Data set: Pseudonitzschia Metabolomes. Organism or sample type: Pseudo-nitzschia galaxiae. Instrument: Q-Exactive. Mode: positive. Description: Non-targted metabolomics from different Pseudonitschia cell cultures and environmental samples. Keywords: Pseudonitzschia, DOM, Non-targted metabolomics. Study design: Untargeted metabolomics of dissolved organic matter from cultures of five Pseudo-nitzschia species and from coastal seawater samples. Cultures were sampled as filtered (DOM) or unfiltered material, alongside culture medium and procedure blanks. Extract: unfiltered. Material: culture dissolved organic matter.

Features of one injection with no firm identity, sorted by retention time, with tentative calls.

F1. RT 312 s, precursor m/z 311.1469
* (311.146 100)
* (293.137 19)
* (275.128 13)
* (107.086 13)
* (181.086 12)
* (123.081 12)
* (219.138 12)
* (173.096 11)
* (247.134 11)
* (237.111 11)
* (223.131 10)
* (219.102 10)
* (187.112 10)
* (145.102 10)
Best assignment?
Neutral losses: H2O to 293.137. Assigned ions: 293.137 C14H22NaO5+, 219.138 C14H19O2+, 181.086 C10H13O3+, 173.096 C12H13O+, 123.081 C8H11O+, 107.086 C8H11+. Best ion formula, uncertain: C14H24NaO6+.

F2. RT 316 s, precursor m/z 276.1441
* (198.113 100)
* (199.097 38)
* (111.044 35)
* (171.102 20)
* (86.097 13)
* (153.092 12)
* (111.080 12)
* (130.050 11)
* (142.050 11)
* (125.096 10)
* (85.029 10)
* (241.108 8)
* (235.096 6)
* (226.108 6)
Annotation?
Ion C12H22NO6+, likely [M+H]+ of C12H21NO6; structure open. Class: Carboxylic acids and derivatives. This scan alone may not settle the call.

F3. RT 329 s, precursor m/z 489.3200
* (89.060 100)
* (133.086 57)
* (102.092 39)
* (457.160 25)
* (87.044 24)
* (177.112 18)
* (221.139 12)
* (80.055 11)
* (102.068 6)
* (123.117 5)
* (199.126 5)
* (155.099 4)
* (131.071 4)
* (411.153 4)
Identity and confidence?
Fragments with one fitting formula: 133.086 C6H13O3+, 102.092 C5H12NO+, 89.060 C4H9O2+. Possible markers: 133.086 (polyethylene glycol unit), 89.060 (polyethylene glycol unit). No confident formula. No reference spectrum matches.

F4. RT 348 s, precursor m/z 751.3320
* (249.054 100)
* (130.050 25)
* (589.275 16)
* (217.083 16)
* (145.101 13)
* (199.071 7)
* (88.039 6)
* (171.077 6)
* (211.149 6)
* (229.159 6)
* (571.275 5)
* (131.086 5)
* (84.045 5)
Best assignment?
Fragments with one fitting formula: 145.101 C11H13+, 130.050 C5H8NO3+, 88.039 C3H6NO2+. No confident formula. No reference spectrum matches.

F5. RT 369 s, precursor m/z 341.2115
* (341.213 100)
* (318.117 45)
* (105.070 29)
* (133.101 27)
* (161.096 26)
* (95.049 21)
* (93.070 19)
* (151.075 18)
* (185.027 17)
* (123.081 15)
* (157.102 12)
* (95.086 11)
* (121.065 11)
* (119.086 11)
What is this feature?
Main product ions: 133.101 C10H13+, 105.070 C8H9+. Composition C22H29O3+; not identified further.

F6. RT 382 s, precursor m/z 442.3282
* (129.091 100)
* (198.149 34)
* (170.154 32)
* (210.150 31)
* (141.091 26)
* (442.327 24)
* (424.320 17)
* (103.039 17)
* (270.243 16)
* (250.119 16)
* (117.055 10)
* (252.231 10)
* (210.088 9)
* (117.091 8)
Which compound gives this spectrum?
Fragment formulas: 198.149 C11H20NO2+, 129.091 C7H13O2+. Best ion formula, uncertain: C23H44N3O5+.

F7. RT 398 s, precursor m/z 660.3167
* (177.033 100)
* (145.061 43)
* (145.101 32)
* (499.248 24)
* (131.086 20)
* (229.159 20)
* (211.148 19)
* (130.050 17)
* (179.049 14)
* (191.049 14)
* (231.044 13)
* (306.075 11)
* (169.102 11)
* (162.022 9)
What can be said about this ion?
Fragments with one fitting formula: 145.101 C11H13+, 145.061 C5H9N2O3+, 131.086 C10H11+. Tentative formulas, best first: C30H50N3O11S+ 0.38. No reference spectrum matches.

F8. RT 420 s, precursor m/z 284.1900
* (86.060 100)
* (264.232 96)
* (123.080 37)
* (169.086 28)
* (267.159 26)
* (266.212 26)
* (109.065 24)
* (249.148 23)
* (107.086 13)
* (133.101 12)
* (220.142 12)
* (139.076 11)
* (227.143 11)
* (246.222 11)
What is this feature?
Fragments with one fitting formula: 133.101 C10H13+, 107.086 C8H11+. No confident formula. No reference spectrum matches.

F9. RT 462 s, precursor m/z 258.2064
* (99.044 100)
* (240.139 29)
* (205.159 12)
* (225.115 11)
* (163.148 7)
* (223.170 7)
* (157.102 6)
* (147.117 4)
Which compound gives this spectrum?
Main product ions: 205.159 C14H21O+, 163.148 C12H19+, 99.044 C5H7O2+. Ion C14H28NO3+, likely [M+NH4]+ of C14H24O3; structure open.

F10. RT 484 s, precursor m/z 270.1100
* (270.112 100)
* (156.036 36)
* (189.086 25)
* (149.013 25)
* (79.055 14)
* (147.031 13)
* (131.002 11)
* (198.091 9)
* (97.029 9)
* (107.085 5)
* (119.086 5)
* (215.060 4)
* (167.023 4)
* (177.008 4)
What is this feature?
Fragments with one fitting formula: 107.085 C8H11+, 97.029 C5H5O2+, 79.055 C6H7+. No confident formula. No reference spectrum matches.

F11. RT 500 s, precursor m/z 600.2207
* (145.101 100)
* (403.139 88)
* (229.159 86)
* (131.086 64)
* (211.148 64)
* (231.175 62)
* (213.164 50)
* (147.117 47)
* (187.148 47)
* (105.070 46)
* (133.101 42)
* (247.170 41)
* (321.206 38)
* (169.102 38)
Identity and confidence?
Fragments with one fitting formula: 147.117 C11H15+, 145.101 C11H13+, 131.086 C10H11+. Tentative formulas, best first: C27H39NO12P+ 0.28. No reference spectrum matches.

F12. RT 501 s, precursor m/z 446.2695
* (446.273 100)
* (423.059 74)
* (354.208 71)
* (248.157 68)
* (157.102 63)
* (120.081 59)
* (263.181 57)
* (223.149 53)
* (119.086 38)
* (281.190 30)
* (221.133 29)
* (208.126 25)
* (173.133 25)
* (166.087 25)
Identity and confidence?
Fragments with one fitting formula: 157.102 C12H13+, 120.081 C8H10N+, 119.086 C9H11+. Possible markers: 120.081 (phenylalanine immonium). No confident formula. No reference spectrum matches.

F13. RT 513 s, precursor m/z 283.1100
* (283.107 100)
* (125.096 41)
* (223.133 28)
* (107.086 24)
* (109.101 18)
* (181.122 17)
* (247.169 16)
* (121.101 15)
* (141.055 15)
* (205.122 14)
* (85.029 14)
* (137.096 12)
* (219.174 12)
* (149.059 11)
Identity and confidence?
Fragments with one fitting formula: 125.096 C8H13O+, 109.101 C8H13+, 107.086 C8H11+. Tentative formulas, best first: C14H20O4P+ 0.22. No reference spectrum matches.

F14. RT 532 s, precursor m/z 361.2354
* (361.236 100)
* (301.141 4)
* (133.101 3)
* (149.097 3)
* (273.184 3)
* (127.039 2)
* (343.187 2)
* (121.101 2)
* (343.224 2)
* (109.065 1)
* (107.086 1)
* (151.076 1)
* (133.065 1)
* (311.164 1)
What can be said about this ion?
Neutral losses: H2O to 343.224. Peaks explained: 343.224 C20H32NaO3+, 273.184 C18H25O2+, 149.097 C10H13O+, 133.101 C10H13+, 127.039 C6H7O3+, 121.101 C9H13+. Best ion formula, uncertain: C20H34NaO4+.

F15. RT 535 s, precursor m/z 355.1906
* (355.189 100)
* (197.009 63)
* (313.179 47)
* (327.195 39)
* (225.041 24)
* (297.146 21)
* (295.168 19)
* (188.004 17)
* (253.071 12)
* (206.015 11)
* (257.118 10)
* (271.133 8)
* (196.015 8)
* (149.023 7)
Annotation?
Neutral losses: CO to 327.195, C2H2O to 313.179. No confident formula. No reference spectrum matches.
